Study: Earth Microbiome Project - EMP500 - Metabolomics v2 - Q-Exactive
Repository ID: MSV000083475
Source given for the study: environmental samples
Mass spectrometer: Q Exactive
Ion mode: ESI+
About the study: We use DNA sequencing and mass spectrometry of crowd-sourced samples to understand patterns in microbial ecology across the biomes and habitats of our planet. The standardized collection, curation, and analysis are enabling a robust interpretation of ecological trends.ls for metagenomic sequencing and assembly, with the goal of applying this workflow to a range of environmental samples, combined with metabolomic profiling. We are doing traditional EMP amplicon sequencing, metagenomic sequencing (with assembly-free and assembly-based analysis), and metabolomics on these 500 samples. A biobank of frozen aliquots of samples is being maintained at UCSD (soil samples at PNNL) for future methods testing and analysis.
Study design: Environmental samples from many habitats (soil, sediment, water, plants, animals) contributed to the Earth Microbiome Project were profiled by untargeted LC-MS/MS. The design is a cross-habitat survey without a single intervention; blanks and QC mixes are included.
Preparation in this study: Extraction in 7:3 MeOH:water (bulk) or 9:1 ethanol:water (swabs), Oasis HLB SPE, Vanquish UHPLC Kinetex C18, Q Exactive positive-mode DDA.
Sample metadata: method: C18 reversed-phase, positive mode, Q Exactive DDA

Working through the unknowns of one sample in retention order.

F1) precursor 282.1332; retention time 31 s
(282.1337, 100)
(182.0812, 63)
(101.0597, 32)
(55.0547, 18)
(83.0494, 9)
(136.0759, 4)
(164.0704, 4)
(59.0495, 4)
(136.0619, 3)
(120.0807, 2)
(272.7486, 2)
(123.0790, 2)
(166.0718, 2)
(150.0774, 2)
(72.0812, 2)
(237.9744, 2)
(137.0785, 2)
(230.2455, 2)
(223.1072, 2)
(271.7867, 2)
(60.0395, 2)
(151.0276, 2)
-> Tentative composition C14H20NO5+. Confidence 0.66.
Fragment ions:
- 55.0547 C4H7+
- 59.0495 C3H7O+
- 83.0494 C5H7O+ loss of C9H13NO4
- 101.0597 C5H9O2+ loss of C9H11NO3
- 136.0759 C8H10NO+ loss of C6H10O4
- 164.0704 C9H10NO2+ loss of C5H10O3
- 182.0812 C9H12NO3+ loss of C5H8O2
- 282.1337 C14H20NO5+ precursor

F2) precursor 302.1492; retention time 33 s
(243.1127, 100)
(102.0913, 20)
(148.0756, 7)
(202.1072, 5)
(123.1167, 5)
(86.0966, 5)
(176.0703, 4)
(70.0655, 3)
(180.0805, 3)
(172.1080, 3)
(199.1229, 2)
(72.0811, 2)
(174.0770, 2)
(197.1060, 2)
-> Tentative composition C16H20N3O3+. Confidence 0.74.
Fragment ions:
- 86.0966 C5H12N+
- 102.0913 C5H12NO+
- 123.1167 C9H15+ loss of C7H5N3O3
- 148.0756 C9H10NO+ loss of C7H10N2O2
- 243.1127 C14H15N2O2+ loss of C2H5NO

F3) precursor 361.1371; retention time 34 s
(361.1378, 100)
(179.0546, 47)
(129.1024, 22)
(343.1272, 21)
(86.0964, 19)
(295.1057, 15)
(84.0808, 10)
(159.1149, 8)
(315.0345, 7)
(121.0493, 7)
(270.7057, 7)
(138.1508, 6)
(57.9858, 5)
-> Tentative composition C16H22N2NaO6+. Confidence 0.82.
Fragment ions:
- 84.0808 C5H10N+
- 86.0964 C5H12N+
- 121.0493 C4H9O4+
- 129.1024 C6H13N2O+
- 179.0546 C6H11O6+ loss of C10H11N2Na
- 343.1272 C16H20N2NaO5+ loss of H2O
- 361.1378 C16H22N2NaO6+ precursor

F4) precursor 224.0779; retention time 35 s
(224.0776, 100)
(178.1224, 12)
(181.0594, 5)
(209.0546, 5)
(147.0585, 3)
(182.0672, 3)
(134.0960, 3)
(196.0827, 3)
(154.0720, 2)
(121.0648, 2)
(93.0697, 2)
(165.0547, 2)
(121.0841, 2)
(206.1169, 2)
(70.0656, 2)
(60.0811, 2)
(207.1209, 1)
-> The ion is C8H10N5O3+. This scan alone may not settle the call.

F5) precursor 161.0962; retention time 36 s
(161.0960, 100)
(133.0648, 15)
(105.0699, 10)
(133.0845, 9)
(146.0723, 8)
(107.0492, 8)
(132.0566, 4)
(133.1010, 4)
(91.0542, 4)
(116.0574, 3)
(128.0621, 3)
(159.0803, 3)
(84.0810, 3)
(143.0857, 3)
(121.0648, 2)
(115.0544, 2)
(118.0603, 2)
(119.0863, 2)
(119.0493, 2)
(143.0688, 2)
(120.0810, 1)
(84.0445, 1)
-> Precursor loses H2O to 143.0857, C2H4 to 133.0648, C2H2O to 119.0863, C2H6O to 115.0544. Low-mass fragments fit 143.0857 C11H11+, 121.0648 C8H9O+, 120.0810 C8H10N+, 115.0544 C9H7+, 107.0492 C7H7O+, 105.0699 C8H9+, 91.0542 C7H7+, 84.0810 C5H10N+. Possible markers: 91.0542 (benzyl or tropylium), 84.0810 (lysine or pipecolate immonium). Formula: undetermined. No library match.

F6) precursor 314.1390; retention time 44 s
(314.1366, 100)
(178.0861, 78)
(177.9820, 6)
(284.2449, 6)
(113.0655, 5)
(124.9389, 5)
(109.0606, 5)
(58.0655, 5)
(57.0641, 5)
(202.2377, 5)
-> Formula candidates: C18H20NO4+, score 0.84. If right, neutral C18H19NO4, [M+H]+. If C18H20NO4+: main product ions: 178.0861 C10H12NO2+, 58.0655 C3H8N+. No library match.

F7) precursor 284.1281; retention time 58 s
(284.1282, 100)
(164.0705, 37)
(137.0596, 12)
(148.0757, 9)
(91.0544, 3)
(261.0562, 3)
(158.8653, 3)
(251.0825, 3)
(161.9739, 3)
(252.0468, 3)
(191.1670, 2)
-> Ion C17H18NO3+, likely [M+H]+ of C17H17NO3; structure open. Confidence 0.82.
Fragment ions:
- 91.0544 C7H7+ loss of C10H11NO3
- 137.0596 C8H9O2+ loss of C9H9NO
- 148.0757 C9H10NO+ loss of C8H8O2
- 164.0705 C9H10NO2+ loss of C8H8O
- 284.1282 C17H18NO3+ precursor

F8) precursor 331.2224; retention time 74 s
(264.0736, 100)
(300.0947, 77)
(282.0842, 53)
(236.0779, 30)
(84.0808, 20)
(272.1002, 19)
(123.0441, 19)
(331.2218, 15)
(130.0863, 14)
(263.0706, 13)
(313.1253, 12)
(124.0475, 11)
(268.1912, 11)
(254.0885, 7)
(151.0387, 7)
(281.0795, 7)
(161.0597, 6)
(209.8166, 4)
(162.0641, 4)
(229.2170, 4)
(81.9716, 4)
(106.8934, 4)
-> Tentative composition C16H31N2O5+. This scan alone may not settle the call. Much of the strong signal is not assigned to this ion.

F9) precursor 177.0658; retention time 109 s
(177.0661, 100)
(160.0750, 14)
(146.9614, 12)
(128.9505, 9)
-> Tentative composition C9H9N2O2+.

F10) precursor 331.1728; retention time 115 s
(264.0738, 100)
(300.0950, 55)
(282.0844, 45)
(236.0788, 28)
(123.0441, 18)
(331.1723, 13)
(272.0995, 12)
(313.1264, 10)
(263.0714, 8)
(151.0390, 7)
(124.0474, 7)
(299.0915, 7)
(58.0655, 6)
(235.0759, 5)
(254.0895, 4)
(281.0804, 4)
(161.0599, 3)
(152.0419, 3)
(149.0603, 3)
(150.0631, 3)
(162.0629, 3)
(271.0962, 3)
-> Precursor loses C3H9N to 272.0995. Low-mass fragments fit 123.0441 C7H7O2+, 58.0655 C3H8N+. Formula: undetermined. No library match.

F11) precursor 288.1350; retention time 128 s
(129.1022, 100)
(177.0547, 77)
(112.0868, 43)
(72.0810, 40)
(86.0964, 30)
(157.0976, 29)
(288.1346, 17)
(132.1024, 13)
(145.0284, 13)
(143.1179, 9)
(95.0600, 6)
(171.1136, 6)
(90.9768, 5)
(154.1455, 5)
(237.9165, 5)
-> Tentative composition C15H18N3O3+. Confidence 0.51.
Fragment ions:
- 72.0810 C4H10N+
- 86.0964 C5H12N+
- 95.0600 C5H7N2+ loss of C10H11NO3
- 112.0868 C5H10N3+ loss of C10H8O3
- 129.1022 C6H13N2O+ loss of C9H5NO2
- 145.0284 C9H5O2+ loss of C6H13N3O
- 157.0976 C7H13N2O2+ loss of C8H5NO
- 177.0547 C10H9O3+ loss of C5H9N3
- 288.1346 C15H18N3O3+ precursor

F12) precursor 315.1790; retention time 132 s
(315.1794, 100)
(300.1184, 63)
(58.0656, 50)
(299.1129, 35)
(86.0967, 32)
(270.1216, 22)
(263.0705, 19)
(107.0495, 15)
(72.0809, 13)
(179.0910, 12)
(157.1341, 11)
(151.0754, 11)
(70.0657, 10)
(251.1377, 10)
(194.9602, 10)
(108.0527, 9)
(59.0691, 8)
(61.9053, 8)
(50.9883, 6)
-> Precursor loses C2H7N to 270.1216. Low-mass fragments fit 151.0754 C9H11O2+, 107.0495 C7H7O+, 86.0967 C5H12N+, 72.0809 C4H10N+, 58.0656 C3H8N+. Possible markers: 86.0967 (leucine or isoleucine immonium). Formula: undetermined. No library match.

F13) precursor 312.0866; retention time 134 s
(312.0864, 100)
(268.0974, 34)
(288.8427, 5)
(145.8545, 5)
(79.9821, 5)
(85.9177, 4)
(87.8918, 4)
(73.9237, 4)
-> The ion is C17H14NO5+. This scan alone may not settle the call. Confidence 0.96.
Fragment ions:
- 268.0974 C16H14NO3+ loss of CO2
- 312.0864 C17H14NO5+ precursor

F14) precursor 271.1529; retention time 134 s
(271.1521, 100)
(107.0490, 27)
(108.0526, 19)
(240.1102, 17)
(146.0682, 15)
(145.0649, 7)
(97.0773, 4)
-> Precursor loses CH5N to 240.1102. Low-mass fragments fit 107.0490 C7H7O+. Formula candidates: C8H24N4O4P+, score 0.39. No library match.

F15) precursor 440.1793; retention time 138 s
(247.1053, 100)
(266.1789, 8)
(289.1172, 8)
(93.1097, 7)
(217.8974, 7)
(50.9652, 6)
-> Tentative composition C21H27N3NaO6+. Confidence 0.62.
Fragment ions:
- 247.1053 C11H16N2NaO3+ loss of C10H11NO3

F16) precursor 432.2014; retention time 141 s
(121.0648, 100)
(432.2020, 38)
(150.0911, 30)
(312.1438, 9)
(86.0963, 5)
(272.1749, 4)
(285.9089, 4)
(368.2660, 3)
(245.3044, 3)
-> Tentative composition C23H30NO7+. Confidence 0.65.
Fragment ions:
- 86.0963 C5H12N+
- 121.0648 C8H9O+
- 150.0911 C9H12NO+
- 312.1438 C15H22NO6+ loss of C8H8O
- 432.2020 C23H30NO7+ precursor

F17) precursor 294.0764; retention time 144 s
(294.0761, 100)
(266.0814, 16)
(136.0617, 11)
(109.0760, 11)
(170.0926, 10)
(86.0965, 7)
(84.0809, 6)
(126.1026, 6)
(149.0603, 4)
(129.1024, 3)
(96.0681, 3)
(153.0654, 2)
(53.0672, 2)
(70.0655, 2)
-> Tentative composition C17H12NO4+. This ion alone may not settle the call.

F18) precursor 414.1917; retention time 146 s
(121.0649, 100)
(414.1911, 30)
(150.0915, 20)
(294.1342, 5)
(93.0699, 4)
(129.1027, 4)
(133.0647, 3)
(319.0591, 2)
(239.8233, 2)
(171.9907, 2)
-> Tentative composition C23H28NO6+. Confidence 0.73.
Fragment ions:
- 121.0649 C8H9O+
- 150.0915 C9H12NO+
- 294.1342 C15H20NO5+ loss of C8H8O
- 414.1911 C23H28NO6+ precursor

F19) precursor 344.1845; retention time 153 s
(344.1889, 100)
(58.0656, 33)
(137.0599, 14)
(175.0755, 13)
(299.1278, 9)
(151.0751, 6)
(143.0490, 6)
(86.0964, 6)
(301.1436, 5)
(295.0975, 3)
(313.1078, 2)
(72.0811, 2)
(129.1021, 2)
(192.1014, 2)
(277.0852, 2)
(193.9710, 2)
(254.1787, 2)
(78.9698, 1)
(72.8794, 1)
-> Precursor loses C2H7N to 299.1278. Low-mass fragments fit 137.0599 C8H9O2+, 129.1021 C6H13N2O+, 86.0964 C5H12N+, 72.0811 C4H10N+. Possible markers: 86.0964 (leucine or isoleucine immonium). Formula: undetermined. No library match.

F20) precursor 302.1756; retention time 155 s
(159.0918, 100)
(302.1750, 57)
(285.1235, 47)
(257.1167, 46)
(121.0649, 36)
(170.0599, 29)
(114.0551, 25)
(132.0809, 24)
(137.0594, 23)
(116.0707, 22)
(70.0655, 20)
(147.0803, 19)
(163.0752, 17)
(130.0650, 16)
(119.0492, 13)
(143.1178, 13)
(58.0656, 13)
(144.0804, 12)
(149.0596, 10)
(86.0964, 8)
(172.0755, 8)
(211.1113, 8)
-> Precursor loses C2H7N to 257.1167. Low-mass fragments fit 144.0804 C10H10N+, 143.1178 C7H15N2O+, 132.0809 C9H10N+, 130.0650 C9H8N+, 121.0649 C8H9O+, 116.0707 C5H10NO2+, 114.0551 C5H8NO2+, 86.0964 C5H12N+, 70.0655 C4H8N+, 58.0656 C3H8N+. Possible markers: 130.0650 (indole methylene), 70.0655 (proline immonium). Formula: undetermined. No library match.

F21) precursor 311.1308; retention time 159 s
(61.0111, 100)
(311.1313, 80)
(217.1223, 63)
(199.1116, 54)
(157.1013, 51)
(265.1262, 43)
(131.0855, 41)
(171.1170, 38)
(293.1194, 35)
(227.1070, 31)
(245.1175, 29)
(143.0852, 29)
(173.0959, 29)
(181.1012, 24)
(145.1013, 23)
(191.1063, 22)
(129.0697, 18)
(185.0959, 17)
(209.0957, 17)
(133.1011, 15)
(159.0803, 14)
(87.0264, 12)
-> Tentative composition C16H23O4S+. Confidence 0.53.
Fragment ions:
- 61.0111 C2H5S+
- 87.0264 C4H7S+
- 129.0697 C10H9+ loss of C6H14O4S
- 143.0852 C11H11+ loss of C5H12O4S
- 157.1013 C12H13+ loss of C4H10O4S
- 159.0803 C11H11O+ loss of C5H12O3S
- 171.1170 C13H15+ loss of C3H8O4S
- 173.0959 C12H13O+ loss of C4H10O3S
- 181.1012 C14H13+ loss of C2H10O4S
- 185.0959 C13H13O+ loss of C3H10O3S
- 191.1063 C12H15O2+ loss of C4H8O2S
- 199.1116 C14H15O+ loss of C2H8O3S
- 209.0957 C15H13O+ loss of CH10O3S
- 217.1223 C14H17O2+ loss of C2H6O2S
- 227.1070 C15H15O2+ loss of CH8O2S
- 245.1175 C15H17O3+ loss of CH6OS
- 265.1262 C15H21O2S+ loss of CH2O2
- 311.1313 C16H23O4S+ precursor

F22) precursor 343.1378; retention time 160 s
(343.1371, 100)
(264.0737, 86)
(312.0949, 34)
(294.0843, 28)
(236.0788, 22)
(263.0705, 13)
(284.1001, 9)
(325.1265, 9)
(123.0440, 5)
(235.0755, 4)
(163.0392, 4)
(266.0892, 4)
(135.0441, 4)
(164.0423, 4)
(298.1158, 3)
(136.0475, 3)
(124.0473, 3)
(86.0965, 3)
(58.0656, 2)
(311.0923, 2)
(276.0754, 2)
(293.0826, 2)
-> Precursor loses H2O to 325.1265, CH5N to 312.0949. Low-mass fragments fit 123.0440 C7H7O2+. Formula candidates: C15H20N4NaO4+, score 0.08. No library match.
